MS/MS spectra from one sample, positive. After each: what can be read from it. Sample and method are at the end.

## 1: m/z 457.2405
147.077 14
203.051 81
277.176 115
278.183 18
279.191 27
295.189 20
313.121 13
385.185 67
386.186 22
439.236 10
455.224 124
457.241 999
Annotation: Formula candidates: C21H38NaO9+, score 0.25. Losses from the precursor: C6H12O6 to 277.176. It comes off at 3.9 min.

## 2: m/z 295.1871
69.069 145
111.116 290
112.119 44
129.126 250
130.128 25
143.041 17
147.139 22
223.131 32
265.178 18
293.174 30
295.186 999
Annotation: Fragments with one fitting formula: 111.116 C8H15+, 69.069 C5H9+. It comes off at 4.2 min.

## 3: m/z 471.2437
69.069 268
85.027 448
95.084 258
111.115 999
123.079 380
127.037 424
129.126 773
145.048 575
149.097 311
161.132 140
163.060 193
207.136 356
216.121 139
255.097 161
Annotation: [M+H]+ of C20H38O12; a weak lead is CC(C)CCC(O)CCOC1OC(CO)C(O)C(O)C1OC1OC(CO)C(O)C(O)C1O or something close to it. Class: Fatty Acyls. It comes off at 3.6 min.
Possible structures for C20H38O12 [M+H]+ (probability): CC(C)CCC(O)CCOC1OC(CO)C(O)C(O)C1OC1OC(CO)C(O)C(O)C1O (64%); other (36%)

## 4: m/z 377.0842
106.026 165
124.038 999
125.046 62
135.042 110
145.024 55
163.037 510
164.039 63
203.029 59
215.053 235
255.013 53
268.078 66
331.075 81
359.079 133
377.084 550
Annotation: The ion is C16H18NaO9+. This scan alone may not settle the call. It comes off at 3.1 min.

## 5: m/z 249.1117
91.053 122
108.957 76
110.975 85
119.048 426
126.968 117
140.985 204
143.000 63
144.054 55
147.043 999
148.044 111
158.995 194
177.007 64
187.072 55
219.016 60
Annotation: Ion C14H17O4+, likely [M+H]+ of C14H16O4; structure open. Class: Cinnamic acids and derivatives. It comes off at 3.7 min.

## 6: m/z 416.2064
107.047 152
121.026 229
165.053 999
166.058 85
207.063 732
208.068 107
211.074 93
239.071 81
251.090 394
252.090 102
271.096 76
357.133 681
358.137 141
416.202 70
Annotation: Best ion formula, uncertain: C23H30NO6+. It comes off at 4.1 min.

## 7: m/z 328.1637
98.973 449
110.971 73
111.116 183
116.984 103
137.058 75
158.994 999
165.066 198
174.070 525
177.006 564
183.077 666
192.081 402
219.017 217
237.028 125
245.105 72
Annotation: Fragments with one fitting formula: 111.116 C8H15+. It comes off at 3.8 min.

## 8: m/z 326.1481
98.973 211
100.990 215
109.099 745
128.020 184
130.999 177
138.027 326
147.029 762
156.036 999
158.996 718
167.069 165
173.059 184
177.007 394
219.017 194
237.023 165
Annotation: Best ion formula, uncertain: C16H21N3NaO3+. This ion alone may not settle the call. It comes off at 3.4 min.

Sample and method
Source given for the study: food metagenome
MS platform: maXis
Preparation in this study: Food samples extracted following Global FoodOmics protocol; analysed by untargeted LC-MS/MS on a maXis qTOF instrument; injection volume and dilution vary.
Run details: material: pear, with peel; method: dilution 1x
Study: GFOP - subsets - Qemistree
Accession: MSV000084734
